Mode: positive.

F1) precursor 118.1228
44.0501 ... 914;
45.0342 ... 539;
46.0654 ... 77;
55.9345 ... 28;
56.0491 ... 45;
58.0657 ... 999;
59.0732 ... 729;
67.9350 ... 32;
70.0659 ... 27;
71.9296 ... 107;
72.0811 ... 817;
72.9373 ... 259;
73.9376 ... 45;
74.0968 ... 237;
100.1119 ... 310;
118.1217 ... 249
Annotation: Likely N,N-Diethylethanolamine, CCN(CC)CCO (C6H15NO, [M+H]+). Class: Organonitrogen compounds. Confidence 0.79.
Candidates for C6H15NO [M+H]+, with the chance of each: N,N-Diethylethanolamine, CCN(CC)CCO: 79%; other: 21%
Annotated peaks: 44.0501 = C2H6N+ loss of C4H10O; 45.0342 = C2H5O+ loss of C4H11N; 46.0654 = C2H8N+ loss of C4H8O; 56.0491 = C3H6N+ loss of C3H10O; 58.0657 = C3H8N+ loss of C3H8O; 72.0811 = C4H10N+ loss of C2H6O; 74.0968 = C4H12N+ loss of C2H4O; 100.1119 = C6H14N+ loss of H2O; 118.1217 = C6H16NO+ (precursor)

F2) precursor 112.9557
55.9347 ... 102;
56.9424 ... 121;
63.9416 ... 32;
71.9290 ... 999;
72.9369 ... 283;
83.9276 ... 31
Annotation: Likely inorganic or metal-containing ion. Confidence 0.80.

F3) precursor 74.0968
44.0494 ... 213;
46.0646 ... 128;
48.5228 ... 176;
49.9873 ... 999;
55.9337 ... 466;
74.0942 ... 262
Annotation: Ion formula C4H12N+; adduct and structure open. May be an in-source fragment. Some main peaks are unassigned, so the spectrum may be mixed.

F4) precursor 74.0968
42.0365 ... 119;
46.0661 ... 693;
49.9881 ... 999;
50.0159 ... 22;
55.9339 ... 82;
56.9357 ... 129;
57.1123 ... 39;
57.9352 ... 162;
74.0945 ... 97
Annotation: Tentative composition C4H12N+. The call may need more than this one scan. Some main peaks are unassigned, so the spectrum may be mixed.

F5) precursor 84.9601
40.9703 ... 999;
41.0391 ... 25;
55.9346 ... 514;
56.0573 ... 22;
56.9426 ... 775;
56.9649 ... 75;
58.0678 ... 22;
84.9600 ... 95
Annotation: Likely inorganic or metal-containing ion. Confidence 0.80.

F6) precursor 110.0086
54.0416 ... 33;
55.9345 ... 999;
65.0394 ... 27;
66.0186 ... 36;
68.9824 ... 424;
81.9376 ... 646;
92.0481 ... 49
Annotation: Likely inorganic or metal-containing ion. Confidence 0.80.

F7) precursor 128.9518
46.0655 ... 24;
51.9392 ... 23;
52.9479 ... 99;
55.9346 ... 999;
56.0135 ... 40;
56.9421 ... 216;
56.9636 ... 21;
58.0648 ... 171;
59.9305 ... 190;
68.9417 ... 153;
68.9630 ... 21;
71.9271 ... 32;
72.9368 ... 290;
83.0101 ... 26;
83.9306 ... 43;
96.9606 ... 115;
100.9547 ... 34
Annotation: Likely inorganic or metal-containing ion. Confidence 0.80.

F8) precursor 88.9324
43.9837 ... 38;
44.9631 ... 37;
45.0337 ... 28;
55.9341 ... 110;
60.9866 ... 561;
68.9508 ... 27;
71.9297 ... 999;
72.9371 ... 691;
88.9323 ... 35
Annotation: Likely inorganic or metal-containing ion. Confidence 0.80.

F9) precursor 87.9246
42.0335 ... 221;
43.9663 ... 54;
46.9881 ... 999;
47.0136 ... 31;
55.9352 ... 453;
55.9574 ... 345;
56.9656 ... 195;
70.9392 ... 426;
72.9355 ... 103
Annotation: Likely inorganic or metal-containing ion. Confidence 0.80.

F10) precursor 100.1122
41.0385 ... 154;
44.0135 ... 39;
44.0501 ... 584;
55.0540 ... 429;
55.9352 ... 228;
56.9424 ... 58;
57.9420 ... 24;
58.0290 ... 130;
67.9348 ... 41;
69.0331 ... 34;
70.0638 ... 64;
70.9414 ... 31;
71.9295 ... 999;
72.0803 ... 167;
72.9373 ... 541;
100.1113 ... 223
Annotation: Likely formula C6H13N ([M+H]+, ion C6H14N+). Some main peaks are unassigned, so the spectrum may be mixed.

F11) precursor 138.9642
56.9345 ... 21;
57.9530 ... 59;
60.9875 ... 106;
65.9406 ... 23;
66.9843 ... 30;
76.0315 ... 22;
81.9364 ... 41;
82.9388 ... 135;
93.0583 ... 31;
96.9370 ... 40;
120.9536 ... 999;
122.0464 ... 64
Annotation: Likely inorganic or metal-containing ion. Confidence 0.80.

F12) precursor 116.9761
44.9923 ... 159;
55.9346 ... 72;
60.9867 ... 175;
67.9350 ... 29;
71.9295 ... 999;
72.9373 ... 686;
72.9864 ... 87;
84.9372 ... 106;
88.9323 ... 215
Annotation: Likely inorganic or metal-containing ion. Confidence 0.80.

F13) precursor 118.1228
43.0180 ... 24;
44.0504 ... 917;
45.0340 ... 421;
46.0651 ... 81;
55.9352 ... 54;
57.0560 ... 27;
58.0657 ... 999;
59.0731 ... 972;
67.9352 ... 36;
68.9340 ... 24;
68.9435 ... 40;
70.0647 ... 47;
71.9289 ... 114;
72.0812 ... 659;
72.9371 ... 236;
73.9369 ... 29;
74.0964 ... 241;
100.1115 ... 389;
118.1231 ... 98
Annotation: Likely N,N-Diethylethanolamine, CCN(CC)CCO (C6H15NO, [M+H]+). Class: Organonitrogen compounds. Confidence 0.79.
Candidates for C6H15NO [M+H]+, with the chance of each: N,N-Diethylethanolamine, CCN(CC)CCO: 79%; other: 21%
Annotated peaks: 44.0504 = C2H6N+ loss of C4H10O; 45.0340 = C2H5O+ loss of C4H11N; 46.0651 = C2H8N+ loss of C4H8O; 58.0657 = C3H8N+ loss of C3H8O; 70.0647 = C4H8N+ loss of C2H8O; 72.0812 = C4H10N+ loss of C2H6O; 74.0964 = C4H12N+ loss of C2H4O; 100.1115 = C6H14N+ loss of H2O; 118.1231 = C6H16NO+ (precursor)

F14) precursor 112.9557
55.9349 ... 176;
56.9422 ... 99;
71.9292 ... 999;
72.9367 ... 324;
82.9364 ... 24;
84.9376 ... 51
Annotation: Likely inorganic or metal-containing ion. Confidence 0.80.

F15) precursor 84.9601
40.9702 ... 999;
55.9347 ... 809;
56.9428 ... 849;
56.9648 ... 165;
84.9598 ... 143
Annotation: Likely inorganic or metal-containing ion. Confidence 0.80.

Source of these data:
Species: Homo sapiens
Instrument: 6545 Q-TOF LC/MS
Sample: dose: 20 uL injection
Project: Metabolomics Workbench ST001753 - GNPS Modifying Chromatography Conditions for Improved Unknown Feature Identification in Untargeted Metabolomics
